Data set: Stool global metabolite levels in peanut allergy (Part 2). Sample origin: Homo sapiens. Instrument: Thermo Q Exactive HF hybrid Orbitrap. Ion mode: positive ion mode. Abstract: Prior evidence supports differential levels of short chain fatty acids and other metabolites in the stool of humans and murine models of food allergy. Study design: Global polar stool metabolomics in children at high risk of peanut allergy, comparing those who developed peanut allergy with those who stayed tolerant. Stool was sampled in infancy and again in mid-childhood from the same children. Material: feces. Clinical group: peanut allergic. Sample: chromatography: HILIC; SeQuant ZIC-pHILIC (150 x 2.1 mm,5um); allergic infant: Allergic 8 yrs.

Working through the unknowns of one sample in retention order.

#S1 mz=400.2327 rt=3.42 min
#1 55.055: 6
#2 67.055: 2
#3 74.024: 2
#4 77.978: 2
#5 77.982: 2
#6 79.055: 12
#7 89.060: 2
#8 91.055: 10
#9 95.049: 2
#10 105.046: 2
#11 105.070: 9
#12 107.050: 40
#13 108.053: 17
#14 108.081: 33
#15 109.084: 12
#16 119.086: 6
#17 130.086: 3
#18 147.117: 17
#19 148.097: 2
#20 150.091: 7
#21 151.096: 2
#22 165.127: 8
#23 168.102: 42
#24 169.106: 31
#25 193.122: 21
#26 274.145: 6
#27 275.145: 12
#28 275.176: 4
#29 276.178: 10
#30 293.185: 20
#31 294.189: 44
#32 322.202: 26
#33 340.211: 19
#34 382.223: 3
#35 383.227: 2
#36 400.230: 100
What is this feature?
Ion formula probably C23H31N2O4+. What was isolated is the M+1 isotope of that ion.

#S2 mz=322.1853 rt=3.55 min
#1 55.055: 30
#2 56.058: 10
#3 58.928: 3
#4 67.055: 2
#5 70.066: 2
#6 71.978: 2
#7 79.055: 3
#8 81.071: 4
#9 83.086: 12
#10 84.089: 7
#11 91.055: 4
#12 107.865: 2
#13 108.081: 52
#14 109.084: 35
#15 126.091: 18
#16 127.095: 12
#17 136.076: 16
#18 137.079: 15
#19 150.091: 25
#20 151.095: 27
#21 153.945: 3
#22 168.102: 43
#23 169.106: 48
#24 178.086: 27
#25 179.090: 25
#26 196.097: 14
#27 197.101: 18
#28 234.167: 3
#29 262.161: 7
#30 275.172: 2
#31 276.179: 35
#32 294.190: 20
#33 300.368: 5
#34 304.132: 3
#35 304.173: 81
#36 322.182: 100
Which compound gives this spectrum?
Precursor loses CO to 294.190, CH2O2 to 276.179. Low-mass fragments fit 108.081 C7H10N+, 83.086 C6H11+, 55.055 C4H7+.

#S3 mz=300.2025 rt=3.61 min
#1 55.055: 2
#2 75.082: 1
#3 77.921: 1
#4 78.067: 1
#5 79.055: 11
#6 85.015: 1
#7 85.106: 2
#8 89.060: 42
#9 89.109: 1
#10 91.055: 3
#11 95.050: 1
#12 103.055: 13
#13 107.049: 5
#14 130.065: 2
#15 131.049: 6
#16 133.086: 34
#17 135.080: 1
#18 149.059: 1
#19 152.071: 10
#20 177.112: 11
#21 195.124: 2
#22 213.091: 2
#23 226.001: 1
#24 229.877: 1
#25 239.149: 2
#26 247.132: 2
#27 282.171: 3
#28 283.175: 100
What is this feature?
[M+NH4]+ of C12H26O7; best candidate, uncertain: Hexaethylene glycol, OCCOCCOCCOCCOCCOCCO.
Chance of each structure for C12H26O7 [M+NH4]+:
  Hexaethylene glycol, OCCOCCOCCOCCOCCOCCO, p=56%
  none of these, p=44%
Annotated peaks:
  79.055: C6H7+
  89.060: C4H9O2+
  103.055: C8H7+ loss of C4H23NO7
  107.049: C7H7O+ loss of C5H23NO6
  131.049: C9H7O+ loss of C3H23NO6
  133.086: C6H13O3+ loss of C6H17NO4
  152.071: C8H10NO2+ loss of C4H20O5
  283.175: C12H27O7+ loss of NH3

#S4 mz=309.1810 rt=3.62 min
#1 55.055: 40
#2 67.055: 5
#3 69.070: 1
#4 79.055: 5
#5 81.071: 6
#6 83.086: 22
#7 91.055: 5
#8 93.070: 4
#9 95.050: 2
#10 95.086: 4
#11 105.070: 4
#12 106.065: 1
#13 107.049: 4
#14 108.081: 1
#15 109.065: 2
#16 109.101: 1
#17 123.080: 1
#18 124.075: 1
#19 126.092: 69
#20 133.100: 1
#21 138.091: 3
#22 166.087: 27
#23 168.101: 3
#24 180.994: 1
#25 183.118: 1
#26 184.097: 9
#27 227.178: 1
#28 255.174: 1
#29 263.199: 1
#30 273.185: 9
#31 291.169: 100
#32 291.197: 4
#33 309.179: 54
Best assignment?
Low-mass fragments fit 126.092 C7H12NO+, 91.055 C7H7+, 83.086 C6H11+, 81.071 C6H9+, 55.055 C4H7+.

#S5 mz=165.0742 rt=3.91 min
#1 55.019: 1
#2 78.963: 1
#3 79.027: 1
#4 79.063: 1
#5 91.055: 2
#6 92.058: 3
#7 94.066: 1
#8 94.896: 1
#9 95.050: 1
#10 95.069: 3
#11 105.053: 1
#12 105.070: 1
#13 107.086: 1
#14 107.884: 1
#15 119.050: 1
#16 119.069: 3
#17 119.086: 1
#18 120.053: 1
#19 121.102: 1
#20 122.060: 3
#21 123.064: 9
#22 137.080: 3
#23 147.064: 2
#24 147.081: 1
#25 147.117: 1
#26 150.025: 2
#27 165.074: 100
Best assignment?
Precursor loses H2O to 147.064, CO to 137.080, C2H2O to 123.064, CH2O2 to 119.069. Low-mass fragments fit 119.086 C9H11+, 107.086 C8H11+, 105.070 C8H9+, 91.055 C7H7+. Possible markers: 91.055 (benzyl or tropylium).

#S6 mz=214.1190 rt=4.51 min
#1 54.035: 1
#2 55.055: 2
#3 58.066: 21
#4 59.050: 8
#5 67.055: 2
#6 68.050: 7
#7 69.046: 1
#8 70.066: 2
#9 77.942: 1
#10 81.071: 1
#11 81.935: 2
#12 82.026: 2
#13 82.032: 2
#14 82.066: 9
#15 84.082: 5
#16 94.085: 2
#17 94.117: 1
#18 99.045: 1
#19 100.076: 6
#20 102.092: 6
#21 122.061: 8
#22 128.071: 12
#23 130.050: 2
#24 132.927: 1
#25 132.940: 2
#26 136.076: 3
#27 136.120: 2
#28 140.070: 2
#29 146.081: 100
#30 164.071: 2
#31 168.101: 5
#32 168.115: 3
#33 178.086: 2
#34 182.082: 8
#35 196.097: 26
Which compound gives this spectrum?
Ion C9H16N3O3+, likely [M+H]+ of C9H15N3O3; structure open.
Annotated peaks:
  58.066: C3H8N+ loss of C6H8N2O3
  59.050: C3H7O+ loss of C6H9N3O2
  68.050: C4H6N+ loss of C5H10N2O3
  82.066: C5H8N+ loss of C4H8N2O3
  84.082: C5H10N+ loss of C4H6N2O3
  100.076: C5H10NO+ loss of C4H6N2O2
  102.092: C5H12NO+ loss of C4H4N2O2
  122.061: C7H8NO+ loss of C2H8N2O2
  128.071: C6H10NO2+ loss of C3H6N2O
  146.081: C6H12NO3+ loss of C3H4N2

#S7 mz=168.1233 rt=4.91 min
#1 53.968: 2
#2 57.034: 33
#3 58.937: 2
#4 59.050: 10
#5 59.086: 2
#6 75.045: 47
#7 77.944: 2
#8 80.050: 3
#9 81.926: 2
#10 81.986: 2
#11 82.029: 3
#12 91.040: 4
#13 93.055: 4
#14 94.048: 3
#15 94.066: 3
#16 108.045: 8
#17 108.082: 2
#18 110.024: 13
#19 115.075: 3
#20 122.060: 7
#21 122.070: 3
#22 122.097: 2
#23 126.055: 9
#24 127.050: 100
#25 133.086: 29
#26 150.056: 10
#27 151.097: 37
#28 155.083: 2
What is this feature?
Ion formula probably C6H18NO4+.
Annotated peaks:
  57.034: C3H5O+ loss of C3H13NO3
  59.050: C3H7O+ loss of C3H11NO3
  75.045: C3H7O2+ loss of C3H11NO2
  91.040: C3H7O3+ loss of C3H11NO
  133.086: C6H13O3+ loss of H2O + NH3
  151.097: C6H15O4+ loss of NH3

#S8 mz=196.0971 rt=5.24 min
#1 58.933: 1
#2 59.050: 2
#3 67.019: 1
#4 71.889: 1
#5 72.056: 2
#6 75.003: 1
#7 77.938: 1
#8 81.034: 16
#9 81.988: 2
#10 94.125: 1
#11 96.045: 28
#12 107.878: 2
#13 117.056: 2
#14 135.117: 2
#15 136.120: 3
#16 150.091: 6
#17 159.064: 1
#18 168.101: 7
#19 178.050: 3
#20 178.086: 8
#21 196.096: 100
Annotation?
Ion formula C10H14NO3+; adduct and structure open. A better scan would help confirm this.
Chance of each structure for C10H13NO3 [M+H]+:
  5-(4-oxo-1-pyridinyl)pentanoic acid, O=C(O)CCCCn1ccc(=O)cc1, p=17%
  5-(2-oxo-1-pyridinyl)pentanoic acid, O=C(O)CCCCn1ccccc1=O, p=3%
  none of these, p=80%
Annotated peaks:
  59.050: C3H7O+ loss of C7H7NO2
  81.034: C5H5O+ loss of C5H9NO2
  96.045: C5H6NO+ loss of C5H8O2
  117.056: C5H9O3+ loss of C5H5N
  150.091: C9H12NO+ loss of CH2O2
  168.101: C9H14NO2+ loss of CO
  178.086: C10H12NO2+ loss of H2O
  196.096: C10H14NO3+ precursor
